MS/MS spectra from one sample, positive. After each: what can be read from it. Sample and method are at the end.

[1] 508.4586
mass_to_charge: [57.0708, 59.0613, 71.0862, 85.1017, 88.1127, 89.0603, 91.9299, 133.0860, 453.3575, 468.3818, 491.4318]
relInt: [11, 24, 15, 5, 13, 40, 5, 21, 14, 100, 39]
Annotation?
Likely formula C28H58O6 ([M+NH4]+, ion C28H62NO6+). Confidence 0.75. Observed at 8.2 min.
Ranked candidates for C28H58O6 [M+NH4]+: 2-[2-[2-[2-(2-octadecoxyethoxy)ethoxy]ethoxy]ethoxy]ethanol, CCCCCCCCCCCCCCCCCCOCCOCCOCCOCCOCCO, p=0.49; none of these, p=0.51

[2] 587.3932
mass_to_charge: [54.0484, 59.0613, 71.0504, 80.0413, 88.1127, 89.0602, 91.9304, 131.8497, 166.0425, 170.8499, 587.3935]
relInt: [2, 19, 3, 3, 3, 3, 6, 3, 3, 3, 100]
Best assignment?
Best ion formula, uncertain: C33H56NaO7+. This ion alone may not settle the call. Observed at 8.2 min.

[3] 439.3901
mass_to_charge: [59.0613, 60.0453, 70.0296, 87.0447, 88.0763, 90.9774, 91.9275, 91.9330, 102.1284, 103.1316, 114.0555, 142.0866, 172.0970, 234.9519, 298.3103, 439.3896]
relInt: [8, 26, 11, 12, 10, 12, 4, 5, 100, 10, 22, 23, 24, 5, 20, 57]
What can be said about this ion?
Ranked ion formulas (unconfirmed): C26H51N2O3+ (score 0.66, explains 76%). Top candidate: [M+H]+ of C26H50N2O3. Assuming C26H51N2O3+: fragments: 172.0970 C8H14NO3+, 142.0866 C7H12NO2+, 102.1284 C6H16N+, 60.0453 C2H6NO+. Observed at 8.3 min.

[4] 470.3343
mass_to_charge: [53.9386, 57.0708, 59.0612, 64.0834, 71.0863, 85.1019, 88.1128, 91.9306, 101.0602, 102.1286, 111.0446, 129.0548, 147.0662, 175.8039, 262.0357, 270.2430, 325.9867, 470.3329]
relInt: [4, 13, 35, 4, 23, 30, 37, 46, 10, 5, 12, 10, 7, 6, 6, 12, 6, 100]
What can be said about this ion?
By mass alone: 102.1286 C6H16N+, 88.1128 C5H14N+, 85.1019 C6H13+, 71.0863 C5H11+, 59.0612 C2H7N2+, 57.0708 C4H9+. Observed at 8.3 min.

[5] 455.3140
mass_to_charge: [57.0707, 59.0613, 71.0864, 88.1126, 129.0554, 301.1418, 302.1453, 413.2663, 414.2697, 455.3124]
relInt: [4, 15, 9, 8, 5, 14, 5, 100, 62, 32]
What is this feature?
Best ion formula, uncertain: C27H44NaO4+. Confidence 0.58. Observed at 8.3 min.
Ranked candidates for C27H44O4 [M+Na]+: 1-O-hexadecyl 2-O-propan-2-yl benzene-1,2-dicarboxylate, CCCCCCCCCCCCCCCCOC(=O)c1ccccc1C(=O)OC(C)C, p=0.29; none of these, p=0.71

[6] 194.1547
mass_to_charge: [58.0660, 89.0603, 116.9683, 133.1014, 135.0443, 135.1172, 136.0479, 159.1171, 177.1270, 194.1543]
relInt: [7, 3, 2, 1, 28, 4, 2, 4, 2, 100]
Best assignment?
Assigned ions: 135.1172 C10H15+, 58.0660 C3H8N+. Likely formula C12H19NO ([M+H]+, ion C12H20NO+). Observed at 8.3 min.

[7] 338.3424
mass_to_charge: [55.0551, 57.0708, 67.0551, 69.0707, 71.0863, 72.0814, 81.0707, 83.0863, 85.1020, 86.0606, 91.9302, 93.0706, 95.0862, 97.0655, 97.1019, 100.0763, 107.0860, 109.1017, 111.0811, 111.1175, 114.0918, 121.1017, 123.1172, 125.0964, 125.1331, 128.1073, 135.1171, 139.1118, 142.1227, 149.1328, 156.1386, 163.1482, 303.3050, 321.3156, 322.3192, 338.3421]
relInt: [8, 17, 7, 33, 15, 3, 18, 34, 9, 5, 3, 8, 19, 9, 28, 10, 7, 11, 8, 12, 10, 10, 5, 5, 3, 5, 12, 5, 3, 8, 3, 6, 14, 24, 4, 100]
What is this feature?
Assigned ions: 97.1019 C7H13+, 83.0863 C6H11+, 69.0707 C5H9+. Likely formula C22H43NO ([M+H]+, ion C22H44NO+). Confidence 0.95. Observed at 8.3 min.

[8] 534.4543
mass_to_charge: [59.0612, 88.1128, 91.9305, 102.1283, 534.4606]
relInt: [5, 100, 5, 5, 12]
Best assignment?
By mass alone: 88.1128 C5H14N+, 59.0612 C2H7N2+. Observed at 8.4 min.

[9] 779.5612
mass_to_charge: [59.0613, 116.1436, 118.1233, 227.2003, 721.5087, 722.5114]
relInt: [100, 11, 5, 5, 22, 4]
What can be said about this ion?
By mass alone: 118.1233 C6H16NO+, 116.1436 C7H18N+, 59.0613 C2H7N2+. Observed at 8.4 min.

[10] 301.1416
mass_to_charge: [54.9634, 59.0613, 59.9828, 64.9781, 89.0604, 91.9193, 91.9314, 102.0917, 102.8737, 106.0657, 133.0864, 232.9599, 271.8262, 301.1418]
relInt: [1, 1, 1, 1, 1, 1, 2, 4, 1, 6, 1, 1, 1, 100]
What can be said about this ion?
By mass alone: 106.0657 C7H8N+, 89.0604 C4H9O2+, 59.0613 C2H7N2+. Observed at 8.4 min.

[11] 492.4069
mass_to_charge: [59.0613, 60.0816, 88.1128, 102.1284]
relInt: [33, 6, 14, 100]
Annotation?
Main product ions: 102.1284 C6H16N+, 88.1128 C5H14N+. Best ion formula, uncertain: C30H54NO4+. Confidence 0.65. Observed at 8.4 min.

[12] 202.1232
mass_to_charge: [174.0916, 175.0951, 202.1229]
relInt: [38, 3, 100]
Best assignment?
Tentatively 6-ethoxy-2,4-dimethylquinoline, CCOc1ccc2nc(C)cc(C)c2c1 (C13H15NO, [M+H]+). Confidence 0.66. Observed at 8.4 min.
Ranked candidates for C13H15NO [M+H]+: 6-ethoxy-2,4-dimethylquinoline, CCOc1ccc2nc(C)cc(C)c2c1, p=0.66; none of these, p=0.34

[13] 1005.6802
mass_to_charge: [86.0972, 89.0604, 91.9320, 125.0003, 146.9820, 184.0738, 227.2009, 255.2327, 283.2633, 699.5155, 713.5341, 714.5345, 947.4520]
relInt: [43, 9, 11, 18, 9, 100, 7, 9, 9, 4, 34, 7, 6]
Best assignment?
By mass alone: 89.0604 C4H9O2+, 86.0972 C5H12N+. Observed at 8.4 min.

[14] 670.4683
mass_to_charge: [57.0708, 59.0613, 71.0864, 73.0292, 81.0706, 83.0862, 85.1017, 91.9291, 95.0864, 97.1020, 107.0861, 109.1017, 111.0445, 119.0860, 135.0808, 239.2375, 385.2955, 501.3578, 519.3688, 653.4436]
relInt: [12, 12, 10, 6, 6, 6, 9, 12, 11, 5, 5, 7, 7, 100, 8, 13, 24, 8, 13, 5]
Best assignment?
Main product ions: 519.3688 C31H51O6+, 385.2955 C22H41O5+, 119.0860 C9H11+. Likely formula C40H60O7 ([M+NH4]+, ion C40H64NO7+). Confidence 0.81. Observed at 8.4 min.

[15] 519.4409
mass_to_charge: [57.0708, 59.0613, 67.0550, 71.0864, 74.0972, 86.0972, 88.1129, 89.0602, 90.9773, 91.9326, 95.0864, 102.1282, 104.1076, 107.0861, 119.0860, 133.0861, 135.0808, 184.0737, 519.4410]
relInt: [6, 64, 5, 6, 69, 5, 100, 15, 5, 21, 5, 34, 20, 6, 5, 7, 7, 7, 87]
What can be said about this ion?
Best ion formula, uncertain: C31H60NaO4+. This ion alone may not settle the call. Some main peaks are unassigned, so the spectrum may be mixed. Observed at 8.5 min.

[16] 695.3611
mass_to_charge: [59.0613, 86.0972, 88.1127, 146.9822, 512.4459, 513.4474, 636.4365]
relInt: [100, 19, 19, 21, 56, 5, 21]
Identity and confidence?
By mass alone: 88.1127 C5H14N+, 86.0972 C5H12N+, 59.0613 C2H7N2+. Observed at 8.5 min.

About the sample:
Species: Homo sapiens
Instrument: Q-Exactive
Study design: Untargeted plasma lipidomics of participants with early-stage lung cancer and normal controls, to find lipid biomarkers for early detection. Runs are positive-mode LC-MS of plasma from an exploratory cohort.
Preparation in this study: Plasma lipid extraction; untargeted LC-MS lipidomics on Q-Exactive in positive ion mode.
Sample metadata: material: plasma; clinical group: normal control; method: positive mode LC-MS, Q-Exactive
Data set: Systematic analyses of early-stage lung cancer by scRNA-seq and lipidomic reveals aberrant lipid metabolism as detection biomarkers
